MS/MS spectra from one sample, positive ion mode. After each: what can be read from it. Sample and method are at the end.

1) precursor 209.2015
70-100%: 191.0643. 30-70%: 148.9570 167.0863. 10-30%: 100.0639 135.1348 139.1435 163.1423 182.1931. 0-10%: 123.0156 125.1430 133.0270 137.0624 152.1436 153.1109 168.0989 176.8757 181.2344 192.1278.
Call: Low-mass fragments fit 152.1436 C10H18N+. RT = 10.8 min

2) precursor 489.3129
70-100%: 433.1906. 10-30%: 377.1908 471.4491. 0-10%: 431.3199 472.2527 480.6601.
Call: Ion formula C29H46O4P+; adduct and structure open. A better scan would help confirm this. Much of the strong signal is not assigned to this ion. RT = 12.8 min

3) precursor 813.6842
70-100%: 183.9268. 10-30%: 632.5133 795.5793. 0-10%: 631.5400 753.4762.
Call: Best ion formula, uncertain: C47H94N2O6P+. A better scan would help confirm this. Much of the strong signal is not assigned to this ion. RT = 24.1 min

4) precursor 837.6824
70-100%: 654.6161. 30-70%: 778.6078 [C44H86NNaO6P+ loss of C3H9N]. 10-30%: 146.9820 [C2H5NaO4P+]. 0-10%: 837.6776 [C47H95N2NaO6P+ (precursor)].
Call: Probably SM 42:1;O2, C47H95N2O6P, as [M+Na]+. (p = 0.83). RT = 24.8 min

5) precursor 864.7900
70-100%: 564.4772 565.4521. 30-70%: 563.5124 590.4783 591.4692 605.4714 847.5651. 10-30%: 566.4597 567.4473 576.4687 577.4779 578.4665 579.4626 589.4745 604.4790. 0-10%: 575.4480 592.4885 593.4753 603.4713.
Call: Best ion formula, uncertain: C54H104NO6+. What was isolated is the M+2 isotope of that ion. RT = 27.7 min

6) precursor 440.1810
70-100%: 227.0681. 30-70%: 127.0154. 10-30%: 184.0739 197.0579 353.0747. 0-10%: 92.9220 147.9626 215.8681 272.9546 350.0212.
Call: Candidate ion formulas, none certain: C19H32NNaO7P+ (66% of fragment height). RT = 2.5 min

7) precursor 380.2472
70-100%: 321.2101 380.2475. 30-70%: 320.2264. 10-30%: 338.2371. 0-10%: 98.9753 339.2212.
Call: Neutral losses: C2H2O to 338.2371, C2H4O2 to 320.2264. Candidate ion formulas, none certain: C18H38NO5S+ (95% of fragment height). RT = 10.0 min

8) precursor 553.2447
70-100%: 495.1907 [C28H26F3N2O3+ loss of C2H6N2]. 30-70%: 439.1282 [C24H18F3N2O3+ loss of C6H14N2]. 10-30%: 195.0421 [C11H6F3+] 493.0694. 0-10%: 95.0442 225.0689 238.0675 323.0553 350.1688 355.4290 369.1823 [C24H24F3+ loss of C6H8N4O3] 380.8485 429.3697 485.1112 500.1854.
Call: Best ion formula, uncertain: C30H32F3N4O3+. A better scan would help confirm this. (p = 0.50). RT = 3.7 min.
Structure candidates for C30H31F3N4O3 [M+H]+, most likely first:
DDR1-IN-1, CCN1CCN(Cc2ccc(C(=O)Nc3ccc(C)c(Oc4ccc5c(c4)CC(=O)N5)c3)cc2C(F)(F)F)CC1 0.31
not listed 0.69

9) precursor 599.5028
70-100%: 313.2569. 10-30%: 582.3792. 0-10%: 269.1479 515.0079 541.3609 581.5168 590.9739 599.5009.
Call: Best ion formula, uncertain: C39H67O4+. Much of the strong signal is not assigned to this ion. RT = 15.0 min

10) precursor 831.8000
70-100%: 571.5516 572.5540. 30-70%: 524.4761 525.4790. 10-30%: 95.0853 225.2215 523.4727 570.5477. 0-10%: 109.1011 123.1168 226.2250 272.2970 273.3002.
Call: Low-mass fragments fit 109.1011 C8H13+, 95.0853 C7H11+. RT = 27.4 min

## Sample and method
Sample origin: Homo sapiens
Mass spectrometer: LTQ Velos ETD
Preparation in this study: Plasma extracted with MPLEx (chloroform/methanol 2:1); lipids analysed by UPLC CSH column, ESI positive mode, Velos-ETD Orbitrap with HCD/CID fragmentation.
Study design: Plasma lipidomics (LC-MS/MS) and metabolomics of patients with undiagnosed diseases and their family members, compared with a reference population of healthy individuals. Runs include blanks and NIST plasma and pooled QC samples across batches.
Method: LC-MS/MS lipidomics, positive mode
Clinical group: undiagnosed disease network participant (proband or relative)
Material: blood plasma
Study: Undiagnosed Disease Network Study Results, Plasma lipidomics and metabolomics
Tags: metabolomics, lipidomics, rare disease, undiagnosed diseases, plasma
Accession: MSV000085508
